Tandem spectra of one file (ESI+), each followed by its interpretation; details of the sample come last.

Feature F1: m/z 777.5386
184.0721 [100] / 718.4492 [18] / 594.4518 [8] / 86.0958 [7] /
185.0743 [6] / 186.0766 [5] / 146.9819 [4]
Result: A weak lead: PS 34:2, C40H74NO10P, [M+NH4]+. Estimated probability 0.64.
Annotated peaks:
594.4518 C38H60NO4+
184.0721 C5H15NO4P+
86.0958 C5H12N+

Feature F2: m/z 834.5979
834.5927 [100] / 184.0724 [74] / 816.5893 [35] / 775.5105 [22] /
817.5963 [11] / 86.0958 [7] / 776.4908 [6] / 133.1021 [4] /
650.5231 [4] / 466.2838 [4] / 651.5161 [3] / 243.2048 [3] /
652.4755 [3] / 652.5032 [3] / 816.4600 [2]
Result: Ion formula probably C46H86NNaO8P+. This scan alone may not settle the call. Estimated probability 0.73.
Annotated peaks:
834.5927 C46H86NNaO8P+ precursor
817.5963 C46H85NNaO7P+•
650.5231 C37H74NNaO4P+
86.0958 C5H12N+

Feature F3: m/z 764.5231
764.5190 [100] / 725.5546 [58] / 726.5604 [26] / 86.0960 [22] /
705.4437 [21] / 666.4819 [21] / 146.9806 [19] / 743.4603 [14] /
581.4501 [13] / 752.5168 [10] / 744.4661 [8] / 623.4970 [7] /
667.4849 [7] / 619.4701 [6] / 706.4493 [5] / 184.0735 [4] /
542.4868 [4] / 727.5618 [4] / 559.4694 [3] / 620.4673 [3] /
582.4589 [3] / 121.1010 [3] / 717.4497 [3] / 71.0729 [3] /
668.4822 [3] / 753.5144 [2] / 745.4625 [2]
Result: Ion formula probably C43H75NO8P+.

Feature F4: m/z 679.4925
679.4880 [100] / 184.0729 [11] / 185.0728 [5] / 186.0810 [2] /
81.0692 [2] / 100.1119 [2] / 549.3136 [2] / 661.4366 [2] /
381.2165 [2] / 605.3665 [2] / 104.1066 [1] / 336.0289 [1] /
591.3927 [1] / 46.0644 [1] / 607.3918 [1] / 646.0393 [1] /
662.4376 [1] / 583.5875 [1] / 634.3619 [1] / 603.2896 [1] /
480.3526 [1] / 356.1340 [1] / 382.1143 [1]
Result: By mass alone: 104.1066 C5H14NO+, 100.1119 C6H14N+.

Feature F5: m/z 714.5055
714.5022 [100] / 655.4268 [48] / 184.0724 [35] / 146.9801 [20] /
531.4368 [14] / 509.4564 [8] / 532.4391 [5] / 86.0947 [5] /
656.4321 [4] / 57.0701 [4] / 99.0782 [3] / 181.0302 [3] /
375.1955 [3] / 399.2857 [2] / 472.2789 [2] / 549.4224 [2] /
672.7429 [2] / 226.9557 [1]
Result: The ion is C37H74NNaO8P+.

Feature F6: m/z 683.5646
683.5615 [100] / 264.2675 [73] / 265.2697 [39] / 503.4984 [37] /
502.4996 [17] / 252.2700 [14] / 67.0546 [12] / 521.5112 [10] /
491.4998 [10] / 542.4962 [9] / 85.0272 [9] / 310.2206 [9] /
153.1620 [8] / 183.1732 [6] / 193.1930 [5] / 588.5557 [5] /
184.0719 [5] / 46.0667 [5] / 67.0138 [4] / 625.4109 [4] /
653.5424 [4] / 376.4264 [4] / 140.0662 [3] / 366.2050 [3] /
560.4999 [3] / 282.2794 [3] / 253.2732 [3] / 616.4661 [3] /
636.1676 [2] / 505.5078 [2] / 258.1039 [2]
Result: Mass differences fit C6H10O5 to 521.5112. By mass alone: 67.0546 C5H7+.

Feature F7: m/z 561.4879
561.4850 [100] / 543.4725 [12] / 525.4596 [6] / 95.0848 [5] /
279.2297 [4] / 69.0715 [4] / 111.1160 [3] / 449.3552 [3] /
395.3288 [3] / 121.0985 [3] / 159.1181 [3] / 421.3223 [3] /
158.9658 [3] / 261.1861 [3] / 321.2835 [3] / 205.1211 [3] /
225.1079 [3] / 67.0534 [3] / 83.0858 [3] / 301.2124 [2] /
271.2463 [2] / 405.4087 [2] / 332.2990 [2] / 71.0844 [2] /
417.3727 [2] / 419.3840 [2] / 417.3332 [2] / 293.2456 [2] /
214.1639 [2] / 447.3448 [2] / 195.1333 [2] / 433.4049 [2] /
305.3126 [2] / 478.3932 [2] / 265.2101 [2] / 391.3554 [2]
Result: Ion formula probably C36H65O4+.

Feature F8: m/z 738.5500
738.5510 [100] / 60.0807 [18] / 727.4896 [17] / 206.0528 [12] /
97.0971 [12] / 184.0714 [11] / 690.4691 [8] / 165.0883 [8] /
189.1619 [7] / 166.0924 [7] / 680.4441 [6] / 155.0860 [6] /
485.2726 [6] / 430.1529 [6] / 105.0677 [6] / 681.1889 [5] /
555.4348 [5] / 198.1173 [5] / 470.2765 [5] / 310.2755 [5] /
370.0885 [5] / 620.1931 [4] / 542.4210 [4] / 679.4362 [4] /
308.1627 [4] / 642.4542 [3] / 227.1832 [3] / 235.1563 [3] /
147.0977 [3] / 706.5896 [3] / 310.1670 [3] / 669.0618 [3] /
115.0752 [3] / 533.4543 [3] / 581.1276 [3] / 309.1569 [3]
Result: By mass alone: 115.0752 C6H11O2+, 60.0807 C3H10N+.

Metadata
Sample origin: Homo sapiens
Instrument: 6545 Q-TOF LC/MS
Study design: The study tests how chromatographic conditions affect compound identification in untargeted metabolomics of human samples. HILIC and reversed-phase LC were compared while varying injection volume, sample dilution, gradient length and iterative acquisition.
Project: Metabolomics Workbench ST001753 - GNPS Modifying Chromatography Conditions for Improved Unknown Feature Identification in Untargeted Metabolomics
